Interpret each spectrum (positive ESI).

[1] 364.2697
81.0700 36 C6H9+
93.0698 29 C7H9+
95.0856 31 C7H11+
103.0390 30 C4H7O3+
107.0855 77 C8H11+
109.1012 36 C8H13+
111.0804 38 C7H11O+
117.0546 100 C5H9O3+
119.0852 25 C9H11+
121.1012 28 C9H13+
129.0179 25 C5H5O4+
133.1014 27 C10H13+
135.0651 60 C5H11O4+
171.1382 34 C10H19O2+
181.1224 26 C11H17O2+
287.1646 26
287.2010 37
301.2170 27
315.1651 37
315.1968 28
333.2060 47
347.2231 53
Tentative composition C18H38NO6+. tR 10.5 min.

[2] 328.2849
81.0700 51 C6H9+
83.0856 24 C6H11+
85.0649 35 C5H9O+
95.0855 43 C7H11+
99.0804 17 C6H11O+
107.0854 21 C8H11+
109.1014 43 C8H13+
119.0857 19 C9H11+
121.1010 25 C9H13+
127.1117 60 C8H15O+
147.1169 36 C11H15+
149.1326 38 C11H17+
165.1275 29 C11H17O+
167.1435 30 C11H19O+
183.1377 31 C11H19O2+
184.1696 95 C11H22NO+
200.1646 69 C11H22NO2+
201.1473 18
264.1677 100
278.2195 22
296.1938 49
296.2299 22
Ion formula C19H38NO3+; adduct and structure open. tR 10.6 min.

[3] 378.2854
81.0701 7 C6H9+
83.0857 15 C6H11+
95.0856 8 C7H11+
103.0390 10 C4H7O3+
111.0804 17 C7H11O+
115.1117 12 C7H15O+
117.0546 16 C5H9O3+
121.1012 6 C9H13+
129.0182 27 C5H5O4+
129.0909 8 C7H13O2+
135.0652 9 C5H11O4+
139.0754 12 C8H11O2+
157.0861 9 C8H13O3+
171.1016 6 C9H15O3+
173.1537 16 C10H21O2+
177.1637 6 C13H21+
185.0809 21 C9H13O4+
189.1122 17 C9H17O4+
199.1327 9 C11H19O3+
213.1479 6
225.1850 9
229.1436 100
Likely formula C19H36O6 ([M+NH4]+, ion C19H40NO6+). A better scan would help confirm this. tR 10.6 min.

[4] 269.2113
81.0703 14 C6H9+
95.0855 23 C7H11+
107.0855 19 C8H11+
109.1012 18 C8H13+
121.1011 23 C9H13+
125.0596 20 C7H9O2+
133.1012 100 C10H13+
135.1166 18 C10H15+
157.1011 12
171.1165 21 C13H15+ (C3H14O3 lost)
181.1221 32 C11H17O2+ (C5H12O lost)
185.1321 17 C14H17+ (C2H12O3 lost)
191.1435 19 C13H19O+ (C3H10O2 lost)
191.1794 15 C14H23+ (C2H6O3 lost)
195.1380 16 C12H19O2+ (C4H10O lost)
209.1330 23
209.1900 20 C14H25O+ (C2H4O2 lost)
211.1111 12
213.1279 14
227.1442 19
228.2321 14
237.1851 34 C15H25O2+ (CH4O lost)
Tentatively COC(C)(C)CCCC(C)CC=CC(C)=CC(=O)O (C16H28O3, [M+H]+). tR 10.6 min.
Structure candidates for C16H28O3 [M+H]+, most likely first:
COC(C)(C)CCCC(C)CC=CC(C)=CC(=O)O, p=64%
something else, p=36%

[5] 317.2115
83.0856 4 C6H11+
159.1168 4 C12H15+
187.1117 54 C13H15O+
239.1793 5 C18H23+ (C2H6O3 lost)
241.1587 15 C17H21O+ (C3H8O2 lost)
243.1745 5 C17H23O+ (C3H6O2 lost)
257.1900 6 C18H25O+ (C2H4O2 lost)
267.1744 8 C19H23O+ (CH6O2 lost)
285.1849 100 C19H25O2+ (CH4O lost)
317.2118 6 precursor
Likely formula C20H28O3 ([M+H]+, ion C20H29O3+). tR 10.8 min.

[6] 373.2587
81.0700 90 C6H9+
83.0857 51 C6H11+
93.0700 43 C7H9+
95.0855 100 C7H11+
97.1012 38 C7H13+
107.0856 52 C8H11+
109.0649 29 C7H9O+
109.1012 69 C8H13+
111.0441 47 C6H7O2+
111.1167 54 C8H15+
115.0753 49 C6H11O2+
119.0854 39 C9H11+
121.1010 61 C9H13+
123.1167 47 C9H15+
129.0546 29 C6H9O3+
133.1010 64 C10H13+
135.1170 47 C10H15+
147.1167 37 C11H15+
161.1324 38 C12H17+
177.1277 94 C12H17O+
217.1949 31
341.2105 45
Tentative composition C20H37O6+. tR 10.8 min.

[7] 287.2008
81.0701 30 C6H9+
83.0856 15 C6H11+
93.0700 14 C7H9+
95.0856 45 C7H11+
97.0650 15 C6H9O+
97.1013 24 C7H13+
107.0855 24 C8H11+
109.1013 17 C8H13+
111.0805 21 C7H11O+
111.1169 19 C8H15+
121.1012 41 C9H13+
135.1167 24 C10H15+
143.0703 20
175.0967 16
177.1639 74 C13H21+
187.1479 30 C14H19+
189.1273 18 C13H17O+ (C6H10O lost)
195.1743 43 C13H23O+ (C6H4O lost)
227.2007 12
231.1384 36 C15H19O2+ (C4H8 lost)
273.2062 100
287.2006 100 precursor
Ion formula C19H27O2+; adduct and structure open. tR 10.9 min.
Structure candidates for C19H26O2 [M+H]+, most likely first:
CC1CCC2(C)C=CCCC2C1(C)C=C(O)c1ccoc1, p=10%
something else, p=90%

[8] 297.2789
81.0700 59 C6H9+
83.0857 60 C6H11+
85.1012 25 C6H13+
93.0699 36 C7H9+
95.0856 72 C7H11+
97.0648 25 C6H9O+
97.1013 53 C7H13+
107.0855 44 C8H11+
109.1012 42 C8H13+
111.0807 19 C7H11O+
111.1168 38 C8H15+
121.1011 72 C9H13+
123.1167 23 C9H15+
135.1167 81 C10H15+
139.1118 16 C9H15O+
149.1324 58 C11H17+
153.1276 14 C10H17O+
163.1481 30 C12H19+
177.1633 22
191.1797 16
247.2421 100 C18H31+ (CH6O2 lost)
265.2525 65 C18H33O+ (CH4O lost)
Likely formula C19H36O2 ([M+H]+, ion C19H37O2+). Class: Fatty Acyls. tR 11.2 min.

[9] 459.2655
81.0701 5 C6H9+
291.0781 58 C15H16O4P+
347.1410 44 C19H24O4P+
403.2033 100 C23H32O4P+ (C4H8 lost)
459.2603 12 precursor
Tentative composition C27H40O4P+. tR 11.4 min.

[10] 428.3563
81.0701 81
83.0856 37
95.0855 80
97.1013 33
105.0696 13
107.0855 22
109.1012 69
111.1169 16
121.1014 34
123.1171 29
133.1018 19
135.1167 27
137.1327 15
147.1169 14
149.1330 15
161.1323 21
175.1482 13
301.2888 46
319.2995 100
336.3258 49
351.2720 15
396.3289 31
Neutral losses: CH4O to 396.3289. Fragments with one fitting formula: 161.1323 C12H17+, 147.1169 C11H15+, 137.1327 C10H17+, 135.1167 C10H15+, 123.1171 C9H15+, 121.1014 C9H13+, 111.1169 C8H15+, 109.1012 C8H13+, 107.0855 C8H11+, 105.0696 C8H9+, 97.1013 C7H13+, 95.0855 C7H11+, 83.0856 C6H11+, 81.0701 C6H9+. Ranked ion formulas (unconfirmed): C25H50NO2S+ (score 0.22, explains 93%). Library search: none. tR 11.8 min.

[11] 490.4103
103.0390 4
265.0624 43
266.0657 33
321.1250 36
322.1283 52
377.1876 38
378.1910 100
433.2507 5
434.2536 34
Ion formula C27H56NO6+; adduct and structure open. A better scan would help confirm this. Much of the strong signal is not assigned to this ion. tR 12.0 min.

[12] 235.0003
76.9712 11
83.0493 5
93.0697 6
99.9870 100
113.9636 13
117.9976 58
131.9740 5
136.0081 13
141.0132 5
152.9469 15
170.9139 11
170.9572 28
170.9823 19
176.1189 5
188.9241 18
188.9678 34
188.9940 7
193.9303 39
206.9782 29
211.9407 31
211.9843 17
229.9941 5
Fragments with one fitting formula: 83.0493 C5H7O+. No confident formula. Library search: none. tR 13.2 min.

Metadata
Source given for the study: environmental samples
Mass spectrometer: Q Exactive
Preparation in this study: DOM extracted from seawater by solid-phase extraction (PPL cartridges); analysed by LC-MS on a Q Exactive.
Setting: coral reef
Material: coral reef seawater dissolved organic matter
Method: Q Exactive LC-MS
Extract: solid-phase extraction (PPL)
Data set: DOM - Curacao Coral Reef
Repository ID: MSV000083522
